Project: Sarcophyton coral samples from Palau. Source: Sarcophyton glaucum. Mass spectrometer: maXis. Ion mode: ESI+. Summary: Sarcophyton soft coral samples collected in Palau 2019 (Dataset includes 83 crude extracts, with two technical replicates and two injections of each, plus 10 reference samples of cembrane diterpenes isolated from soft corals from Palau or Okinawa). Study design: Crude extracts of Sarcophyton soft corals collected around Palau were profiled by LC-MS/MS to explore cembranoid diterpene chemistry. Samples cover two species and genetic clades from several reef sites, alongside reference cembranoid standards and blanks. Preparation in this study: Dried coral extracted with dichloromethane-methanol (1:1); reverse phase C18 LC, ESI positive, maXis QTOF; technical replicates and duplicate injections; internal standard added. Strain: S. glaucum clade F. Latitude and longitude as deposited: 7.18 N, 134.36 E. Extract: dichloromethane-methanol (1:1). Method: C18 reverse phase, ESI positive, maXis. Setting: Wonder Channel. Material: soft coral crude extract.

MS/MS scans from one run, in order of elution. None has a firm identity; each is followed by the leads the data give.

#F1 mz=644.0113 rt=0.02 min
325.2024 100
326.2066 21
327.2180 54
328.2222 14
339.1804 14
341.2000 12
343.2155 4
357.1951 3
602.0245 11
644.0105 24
Reads as inorganic or metal-containing ion. A better scan would help confirm this.

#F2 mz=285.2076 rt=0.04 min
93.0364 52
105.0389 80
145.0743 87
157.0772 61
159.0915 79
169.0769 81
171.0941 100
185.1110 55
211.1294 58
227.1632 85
Reads as inorganic or metal-containing ion. A better scan would help confirm this.

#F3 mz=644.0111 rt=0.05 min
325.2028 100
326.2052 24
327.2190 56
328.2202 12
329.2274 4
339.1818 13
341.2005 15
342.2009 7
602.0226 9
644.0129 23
Reads as inorganic or metal-containing ion. A better scan would help confirm this.

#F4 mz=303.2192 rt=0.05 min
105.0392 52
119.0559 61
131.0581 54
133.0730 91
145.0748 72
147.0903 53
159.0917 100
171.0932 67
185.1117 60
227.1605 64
Unassigned.

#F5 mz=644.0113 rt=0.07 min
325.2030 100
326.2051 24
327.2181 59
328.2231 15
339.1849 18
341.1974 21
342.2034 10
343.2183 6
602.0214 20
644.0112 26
Reads as inorganic or metal-containing ion. A better scan would help confirm this.

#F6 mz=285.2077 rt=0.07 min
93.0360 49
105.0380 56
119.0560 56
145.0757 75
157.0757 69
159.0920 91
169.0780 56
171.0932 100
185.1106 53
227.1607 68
Reads as inorganic or metal-containing ion. A better scan would help confirm this.

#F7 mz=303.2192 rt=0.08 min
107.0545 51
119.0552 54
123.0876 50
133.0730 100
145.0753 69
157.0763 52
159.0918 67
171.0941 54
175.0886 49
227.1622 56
By mass alone: 157.0763 C10H9N2+.

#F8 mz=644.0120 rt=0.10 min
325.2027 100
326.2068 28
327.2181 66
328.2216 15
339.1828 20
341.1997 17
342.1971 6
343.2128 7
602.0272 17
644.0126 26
Reads as inorganic or metal-containing ion. A better scan would help confirm this.

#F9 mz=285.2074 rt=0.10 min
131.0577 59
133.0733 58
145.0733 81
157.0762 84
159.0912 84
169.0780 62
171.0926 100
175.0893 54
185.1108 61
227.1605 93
Reads as inorganic or metal-containing ion. A better scan would help confirm this.

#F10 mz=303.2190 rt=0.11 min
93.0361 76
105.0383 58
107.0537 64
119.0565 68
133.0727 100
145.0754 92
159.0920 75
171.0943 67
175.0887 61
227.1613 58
No annotation.

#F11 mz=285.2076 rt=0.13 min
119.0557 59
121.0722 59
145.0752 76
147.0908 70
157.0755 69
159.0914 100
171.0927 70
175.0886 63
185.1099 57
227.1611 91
Reads as inorganic or metal-containing ion. A better scan would help confirm this.

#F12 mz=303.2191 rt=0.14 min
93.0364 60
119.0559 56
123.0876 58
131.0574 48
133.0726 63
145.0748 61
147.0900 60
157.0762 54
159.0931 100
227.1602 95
By mass alone: 157.0762 C10H9N2+.

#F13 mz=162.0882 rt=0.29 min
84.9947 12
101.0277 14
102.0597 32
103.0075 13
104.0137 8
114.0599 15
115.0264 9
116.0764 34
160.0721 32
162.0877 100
Unknown.

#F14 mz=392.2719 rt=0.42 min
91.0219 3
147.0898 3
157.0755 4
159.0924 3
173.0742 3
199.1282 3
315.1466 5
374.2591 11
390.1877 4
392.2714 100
By mass alone: 157.0755 C10H9N2+.

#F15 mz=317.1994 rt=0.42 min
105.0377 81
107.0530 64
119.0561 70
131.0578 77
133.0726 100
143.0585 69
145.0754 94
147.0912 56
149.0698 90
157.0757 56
By mass alone: 157.0757 C10H9N2+, 145.0754 C9H9N2+.

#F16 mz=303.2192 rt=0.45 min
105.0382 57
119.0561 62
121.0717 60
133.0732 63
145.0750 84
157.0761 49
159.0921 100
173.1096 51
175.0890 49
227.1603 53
By mass alone: 157.0761 C10H9N2+.

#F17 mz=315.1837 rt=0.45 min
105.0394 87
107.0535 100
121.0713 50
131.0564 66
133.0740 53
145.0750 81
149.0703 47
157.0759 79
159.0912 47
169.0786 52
By mass alone: 157.0759 C10H9N2+.

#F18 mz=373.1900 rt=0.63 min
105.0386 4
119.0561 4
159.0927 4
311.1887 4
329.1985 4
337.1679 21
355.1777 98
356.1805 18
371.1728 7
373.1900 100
Neutral losses: H2O to 355.1777, 2 H2O to 337.1679.

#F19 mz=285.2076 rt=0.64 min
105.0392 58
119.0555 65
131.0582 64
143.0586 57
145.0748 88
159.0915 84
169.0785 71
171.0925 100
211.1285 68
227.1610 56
No confident match or formula.

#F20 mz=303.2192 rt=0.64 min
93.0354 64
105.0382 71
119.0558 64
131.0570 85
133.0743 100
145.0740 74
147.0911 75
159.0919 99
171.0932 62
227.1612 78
Unassigned.

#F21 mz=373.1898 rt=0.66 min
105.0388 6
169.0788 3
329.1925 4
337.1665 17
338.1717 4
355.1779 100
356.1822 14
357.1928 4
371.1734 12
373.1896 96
Tentative formulas, best first: C17H30N2O5P+ (score 0.09, explains 53%). Neutral losses: H2O to 355.1779.

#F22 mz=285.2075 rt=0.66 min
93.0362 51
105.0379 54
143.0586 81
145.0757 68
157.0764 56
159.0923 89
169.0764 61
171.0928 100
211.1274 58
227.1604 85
By mass alone: 169.0764 C11H9N2+, 157.0764 C10H9N2+, 145.0757 C9H9N2+.

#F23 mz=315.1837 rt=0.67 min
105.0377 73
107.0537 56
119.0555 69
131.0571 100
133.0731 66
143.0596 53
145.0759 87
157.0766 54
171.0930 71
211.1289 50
By mass alone: 157.0766 C10H9N2+, 145.0759 C9H9N2+.

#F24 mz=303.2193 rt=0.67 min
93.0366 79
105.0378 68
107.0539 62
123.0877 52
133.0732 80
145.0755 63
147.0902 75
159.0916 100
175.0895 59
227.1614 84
By mass alone: 145.0755 C9H9N2+.

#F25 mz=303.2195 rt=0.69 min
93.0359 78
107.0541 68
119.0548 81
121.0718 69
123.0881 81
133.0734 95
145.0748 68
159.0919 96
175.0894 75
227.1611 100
No confident match or formula.

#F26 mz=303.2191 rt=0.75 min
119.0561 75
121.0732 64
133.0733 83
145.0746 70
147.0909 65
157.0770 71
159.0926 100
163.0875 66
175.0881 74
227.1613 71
No confident match or formula.

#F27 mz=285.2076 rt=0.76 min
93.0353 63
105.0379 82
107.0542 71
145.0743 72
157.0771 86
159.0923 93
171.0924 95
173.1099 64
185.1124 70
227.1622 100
Not annotated.

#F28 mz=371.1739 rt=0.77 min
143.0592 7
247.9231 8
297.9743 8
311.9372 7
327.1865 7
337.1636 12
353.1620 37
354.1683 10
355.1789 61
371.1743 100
Neutral losses: H2O to 353.1620.

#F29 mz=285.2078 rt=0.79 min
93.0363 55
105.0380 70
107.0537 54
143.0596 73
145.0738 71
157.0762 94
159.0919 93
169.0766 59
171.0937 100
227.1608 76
By mass alone: 169.0766 C11H9N2+, 157.0762 C10H9N2+.

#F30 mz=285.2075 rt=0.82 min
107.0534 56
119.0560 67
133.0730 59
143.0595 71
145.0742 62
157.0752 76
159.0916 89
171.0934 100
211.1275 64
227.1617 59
No confident match or formula.
